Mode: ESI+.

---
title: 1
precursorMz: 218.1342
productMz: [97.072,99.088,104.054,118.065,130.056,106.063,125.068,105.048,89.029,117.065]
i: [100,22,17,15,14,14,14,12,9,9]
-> Unknown. It comes off at 2.0 min.

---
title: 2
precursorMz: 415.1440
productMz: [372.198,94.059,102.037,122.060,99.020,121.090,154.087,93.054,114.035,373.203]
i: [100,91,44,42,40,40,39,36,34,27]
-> Low-mass fragments fit 154.087 C8H12NO2+, 93.054 C3H9O3+. It comes off at 2.6 min.

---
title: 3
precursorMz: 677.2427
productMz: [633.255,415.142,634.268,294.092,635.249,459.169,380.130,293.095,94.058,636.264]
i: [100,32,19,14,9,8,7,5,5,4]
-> Neutral losses: CO2 to 633.255. It comes off at 2.6 min.

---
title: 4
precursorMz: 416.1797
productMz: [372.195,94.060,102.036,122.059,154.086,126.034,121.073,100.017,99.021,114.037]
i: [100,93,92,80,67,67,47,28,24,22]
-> No annotation. It comes off at 2.7 min.

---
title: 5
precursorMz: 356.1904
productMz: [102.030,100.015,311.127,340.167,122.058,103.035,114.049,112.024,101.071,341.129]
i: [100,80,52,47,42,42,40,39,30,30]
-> Low-mass fragments fit 101.071 C4H9N2O+. It comes off at 3.1 min.

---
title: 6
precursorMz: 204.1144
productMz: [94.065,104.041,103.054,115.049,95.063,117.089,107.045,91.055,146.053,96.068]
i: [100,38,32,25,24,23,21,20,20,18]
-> Low-mass fragments fit 94.065 C6H8N+, 91.055 C7H7+. Possible markers: 91.055 (benzyl or tropylium). It comes off at 3.3 min.

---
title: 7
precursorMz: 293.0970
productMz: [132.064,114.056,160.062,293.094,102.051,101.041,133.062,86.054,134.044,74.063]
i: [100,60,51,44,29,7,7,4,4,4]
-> Likely EDTA, O=C(O)CN(CCN(CC(=O)O)CC(=O)O)CC(=O)O (C10H16N2O8, [M+H]+). It comes off at 3.4 min.
Structure candidates for C10H16N2O8 [M+H]+, most likely first: 89% EDTA, O=C(O)CN(CCN(CC(=O)O)CC(=O)O)CC(=O)O | 11% not listed
Annotated peaks: 114.056: C5H8NO2+ | 132.064: C5H10NO3+ | 293.094: C10H17N2O8+ (precursor)

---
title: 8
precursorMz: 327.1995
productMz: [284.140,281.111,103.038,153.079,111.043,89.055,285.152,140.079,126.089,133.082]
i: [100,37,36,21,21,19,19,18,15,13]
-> Ion formula probably C14H31O8+. It comes off at 3.5 min.

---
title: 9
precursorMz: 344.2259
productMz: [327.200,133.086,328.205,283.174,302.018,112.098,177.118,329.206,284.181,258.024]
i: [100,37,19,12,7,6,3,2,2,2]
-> [M+NH4]+ of C14H30O8; probably heptaethylene glycol, OCCOCCOCCOCCOCCOCCOCCO or a near isomer. Likely class: Organooxygen compounds. It comes off at 3.5 min.
Structure candidates for C14H30O8 [M+NH4]+, most likely first: 47% heptaethylene glycol, OCCOCCOCCOCCOCCOCCOCCO | 53% not listed
Annotated peaks: 133.086: C6H13O3+ | 283.174: C12H27O7+ | 327.200: C14H31O8+

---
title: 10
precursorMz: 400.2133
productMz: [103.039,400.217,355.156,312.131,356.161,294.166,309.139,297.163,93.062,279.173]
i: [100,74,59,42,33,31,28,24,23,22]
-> Neutral losses: C2H7N to 355.156. Low-mass fragments fit 103.039 C4H7O3+. It comes off at 3.6 min.

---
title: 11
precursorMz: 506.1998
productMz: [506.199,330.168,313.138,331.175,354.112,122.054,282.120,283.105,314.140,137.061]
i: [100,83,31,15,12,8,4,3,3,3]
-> C25H32NO10+; most likely C25H31NO10 as [M+H]+. No structure assigned. It comes off at 3.7 min.
Annotated peaks: 282.120: C10H20NO8+ | 330.168: C19H24NO4+ | 331.175: C16H27O7+ | 506.199: C25H32NO10+ (precursor)

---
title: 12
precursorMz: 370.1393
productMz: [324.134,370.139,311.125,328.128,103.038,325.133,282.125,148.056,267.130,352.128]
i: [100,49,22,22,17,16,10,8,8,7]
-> Tentatively CC(=O)NCC1CN(c2ccc(N(CCO)CC(=O)O)c(F)c2)C(=O)O1 or a related isomer (C16H20FN3O6, [M+H]+). It comes off at 3.9 min.
Structure candidates for C16H20FN3O6 [M+H]+, most likely first: 29% CC(=O)NCC1CN(c2ccc(N(CCO)CC(=O)O)c(F)c2)C(=O)O1 | 16% CC(=O)NCC1CN(c2ccc(NCCOCC(=O)O)c(F)c2)C(=O)O1 | 55% not listed
Annotated peaks: 103.038: C4H7O3+ | 148.056: C9H7FN+ | 311.125: C14H19N2O6+ | 324.134: C15H19FN3O4+ | 328.128: C14H19FN3O5+ | 352.128: C16H19FN3O5+ | 370.139: C16H21FN3O6+ (precursor)

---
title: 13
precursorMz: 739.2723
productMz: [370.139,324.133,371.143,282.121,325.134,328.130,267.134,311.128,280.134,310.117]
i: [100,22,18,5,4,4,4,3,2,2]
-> C32H41F2N6O12+; most likely C16H20FN3O6 as [2M+H]+. No structure assigned. This ion alone may not settle the call. It comes off at 3.9 min.

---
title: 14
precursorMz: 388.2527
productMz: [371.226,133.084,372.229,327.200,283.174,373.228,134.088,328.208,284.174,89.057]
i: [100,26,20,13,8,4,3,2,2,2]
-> Likely Octaethylene glycol, OCCOCCOCCOCCOCCOCCOCCOCCO (C16H34O9, [M+NH4]+). It comes off at 4.0 min.
Structure candidates for C16H34O9 [M+NH4]+, most likely first: 88% Octaethylene glycol, OCCOCCOCCOCCOCCOCCOCCOCCO | 12% not listed
Annotated peaks: 133.084: C6H13O3+ (*CCOCCOCCO) | 283.174: C12H27O7+ (*OCCOCCOCCOCCOCCOCCO) | 327.200: C14H31O8+ (*OCCOCCOCCOCCOCCOCCOCCO) | 371.226: C16H35O9+

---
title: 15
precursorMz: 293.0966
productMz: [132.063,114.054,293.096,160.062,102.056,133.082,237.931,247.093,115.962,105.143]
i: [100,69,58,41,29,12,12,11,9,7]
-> EDTA, O=C(O)CN(CCN(CC(=O)O)CC(=O)O)CC(=O)O; C10H16N2O8, [M+H]+. No standard was run. Likely class: Carboxylic acids and derivatives. It comes off at 4.0 min.
Structure candidates for C10H16N2O8 [M+H]+, most likely first: 92% EDTA, O=C(O)CN(CCN(CC(=O)O)CC(=O)O)CC(=O)O | 8% not listed
Annotated peaks: 102.056: C4H8NO2+ | 114.054: C5H8NO2+ | 160.062: C6H10NO4+ (*CCN(CC(=O)O)CC(=O)O) | 247.093: C9H15N2O6+ | 293.096: C10H17N2O8+ (precursor)

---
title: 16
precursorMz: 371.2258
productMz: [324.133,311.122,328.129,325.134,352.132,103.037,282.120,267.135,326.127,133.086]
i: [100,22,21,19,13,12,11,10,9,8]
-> Composition C16H35O9+; not identified further. This scan alone may not settle the call. Much of the strong signal is not assigned to this ion. It comes off at 4.1 min.

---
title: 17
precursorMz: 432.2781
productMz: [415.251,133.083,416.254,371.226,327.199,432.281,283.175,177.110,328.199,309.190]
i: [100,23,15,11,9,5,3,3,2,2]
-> Likely Nonaethylene glycol, OCCOCCOCCOCCOCCOCCOCCOCCOCCO (C18H38O10, [M+NH4]+). It comes off at 4.4 min.
Structure candidates for C18H38O10 [M+NH4]+, most likely first: 86% Nonaethylene glycol, OCCOCCOCCOCCOCCOCCOCCOCCOCCO | 14% not listed
Annotated peaks: 327.199: C14H31O8+ (*OCCOCCOCCOCCOCCOCCOCCO) | 371.226: C16H35O9+ (*OCCOCCOCCOCCOCCOCCOCCOCCO) | 415.251: C18H39O10+ | 432.281: C18H42NO10+ (precursor)

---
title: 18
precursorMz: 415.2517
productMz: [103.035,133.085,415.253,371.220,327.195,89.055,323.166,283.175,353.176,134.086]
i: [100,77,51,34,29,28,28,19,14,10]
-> Composition C18H39O10+; not identified further. This scan alone may not settle the call. Much of the strong signal is not assigned to this ion. It comes off at 4.4 min.

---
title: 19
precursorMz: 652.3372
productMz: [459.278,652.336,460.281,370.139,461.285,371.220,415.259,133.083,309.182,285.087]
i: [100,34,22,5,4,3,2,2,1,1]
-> C26H54NO17+; most likely C26H50O17 as [M+NH4]+. No structure assigned. It comes off at 4.5 min.
Structure candidates for C26H50O17 [M+NH4]+, most likely first: 20% O=C(O)C1OC(OCCOCCOCCOCCOCCOCCOCCOCCOCCOCCO)C(O)C(O)C1O (in silico) | 80% not listed
Annotated peaks: 459.278: C20H43O11+ | 652.336: C26H54NO17+ (precursor)

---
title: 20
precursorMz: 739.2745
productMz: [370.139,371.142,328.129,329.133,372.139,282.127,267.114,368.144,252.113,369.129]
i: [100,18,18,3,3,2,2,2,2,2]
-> C32H41F2N6O12+; most likely C16H20FN3O6 as [2M+H]+. No structure assigned. This ion alone may not settle the call. It comes off at 4.5 min.

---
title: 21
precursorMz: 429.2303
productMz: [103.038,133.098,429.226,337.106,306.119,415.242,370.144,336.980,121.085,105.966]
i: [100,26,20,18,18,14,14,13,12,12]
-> Low-mass fragments fit 121.085 C5H13O3+, 103.038 C4H7O3+. It comes off at 4.7 min.

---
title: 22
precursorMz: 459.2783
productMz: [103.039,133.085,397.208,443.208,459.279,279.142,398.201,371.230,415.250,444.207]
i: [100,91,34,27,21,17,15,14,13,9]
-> [M+H]+ of C20H42O11; best candidate, uncertain: decaethylene glycol, OCCOCCOCCOCCOCCOCCOCCOCCOCCOCCO. It comes off at 4.8 min.
Structure candidates for C20H42O11 [M+H]+, most likely first: 61% decaethylene glycol, OCCOCCOCCOCCOCCOCCOCCOCCOCCOCCO | 39% not listed
Annotated peaks: 103.039: C4H7O3+ | 133.085: C6H13O3+ | 397.208: C17H33O10+ | 415.250: C18H39O10+ | 459.279: C20H43O11+ (precursor)

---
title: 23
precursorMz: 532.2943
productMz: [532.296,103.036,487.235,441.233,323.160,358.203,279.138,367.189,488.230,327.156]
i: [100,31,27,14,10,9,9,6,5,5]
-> Neutral losses: C2H7N to 487.235, C3H9NO2 to 441.233. It comes off at 5.0 min.

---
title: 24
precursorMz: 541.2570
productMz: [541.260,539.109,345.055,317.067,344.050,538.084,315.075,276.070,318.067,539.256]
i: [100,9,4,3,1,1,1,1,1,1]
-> Ion formula probably C22H46KO12+. This ion alone may not settle the call. It comes off at 5.1 min.

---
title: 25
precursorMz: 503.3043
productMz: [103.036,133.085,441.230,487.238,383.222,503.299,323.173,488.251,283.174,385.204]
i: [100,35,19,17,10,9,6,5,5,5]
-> Composition C22H47O12+; not identified further. This scan alone may not settle the call. Much of the strong signal is not assigned to this ion. It comes off at 5.1 min.

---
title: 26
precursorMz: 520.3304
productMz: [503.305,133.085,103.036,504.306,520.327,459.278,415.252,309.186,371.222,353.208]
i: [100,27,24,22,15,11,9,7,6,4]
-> Ion formula probably C22H50NO12+. This ion alone may not settle the call. It comes off at 5.2 min.
Annotated peaks: 133.085: C6H13O3+ | 415.252: C18H39O10+ | 459.278: C20H43O11+ | 503.305: C22H47O12+ | 520.327: C22H50NO12+ (precursor)

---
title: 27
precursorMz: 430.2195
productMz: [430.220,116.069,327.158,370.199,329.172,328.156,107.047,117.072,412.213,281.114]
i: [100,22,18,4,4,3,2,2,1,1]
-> Neutral losses: C2H4O2 to 370.199. Low-mass fragments fit 116.069 C5H10NO2+. It comes off at 5.2 min.

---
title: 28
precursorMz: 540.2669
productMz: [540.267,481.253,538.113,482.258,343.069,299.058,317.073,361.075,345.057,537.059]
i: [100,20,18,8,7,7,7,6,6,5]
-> Unassigned. It comes off at 5.3 min.

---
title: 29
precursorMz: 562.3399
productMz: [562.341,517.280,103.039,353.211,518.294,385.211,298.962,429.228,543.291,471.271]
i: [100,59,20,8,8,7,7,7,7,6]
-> Neutral losses: C2H7N to 517.280. It comes off at 5.3 min.

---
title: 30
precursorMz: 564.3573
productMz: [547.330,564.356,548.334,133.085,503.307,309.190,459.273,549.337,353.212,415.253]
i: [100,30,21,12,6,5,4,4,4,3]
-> Likely dodecaethylene glycol, OCCOCCOCCOCCOCCOCCOCCOCCOCCOCCOCCOCCO (C24H50O13, [M+NH4]+). Likely class: Organooxygen compounds. It comes off at 5.4 min.
Structure candidates for C24H50O13 [M+NH4]+, most likely first: 81% dodecaethylene glycol, OCCOCCOCCOCCOCCOCCOCCOCCOCCOCCOCCOCCO | 19% not listed
Annotated peaks: 133.085: C6H13O3+ (*CCOCCOCCO) | 309.190: C14H29O7+ (*CCOCCOCCOCCOCCOCCOCCO) | 503.307: C22H47O12+ (*OCCOCCOCCOCCOCCOCCOCCOCCOCCOCCOCCO) | 547.330: C24H51O13+ | 564.356: C24H54NO13+ (precursor)

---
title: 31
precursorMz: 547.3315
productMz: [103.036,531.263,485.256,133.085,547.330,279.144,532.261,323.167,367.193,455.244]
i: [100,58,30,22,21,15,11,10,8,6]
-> Composition C24H51O13+; not identified further. This scan alone may not settle the call. Much of the strong signal is not assigned to this ion. It comes off at 5.4 min.

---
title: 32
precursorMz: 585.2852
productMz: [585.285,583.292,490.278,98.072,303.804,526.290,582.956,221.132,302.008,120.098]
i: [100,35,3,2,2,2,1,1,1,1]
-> Ion formula probably C24H50KO13+. This ion alone may not settle the call. It comes off at 5.5 min.

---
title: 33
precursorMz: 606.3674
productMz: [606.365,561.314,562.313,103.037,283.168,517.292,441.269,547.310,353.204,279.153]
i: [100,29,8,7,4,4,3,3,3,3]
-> Neutral losses: C2H7N to 561.314. Low-mass fragments fit 103.037 C4H7O3+. It comes off at 5.5 min.

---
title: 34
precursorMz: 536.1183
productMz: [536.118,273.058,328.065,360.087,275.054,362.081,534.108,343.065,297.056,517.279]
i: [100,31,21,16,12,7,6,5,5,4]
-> Formula candidates: C27H22NO11+, score 0.26. Neutral losses: C6H8O6 to 360.087. It comes off at 5.6 min.

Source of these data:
Species: Homo sapiens
Acquired on: micrOTOF-Q II
Study design: Hospitalized patients with moderate or severe COVID-19 were enrolled in a randomized trial of chloroquine plus placebo versus chloroquine plus colchicine. Blood samples were profiled by LC-MS metabolomics to describe the clinical profile and systemic inflammation.
Clinical group: COVID-19 (SARS-CoV-2), hospitalized
Method: reverse phase C18, ESI positive, micrOTOF-Q II
Material: blood
Extract: acetonitrile-methanol (1:1)
Study: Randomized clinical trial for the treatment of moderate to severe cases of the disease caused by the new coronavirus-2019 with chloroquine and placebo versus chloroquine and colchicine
Keywords: SARS-CoV-2, Covid-19, chloroquine, colchicine, CoronaMassKB
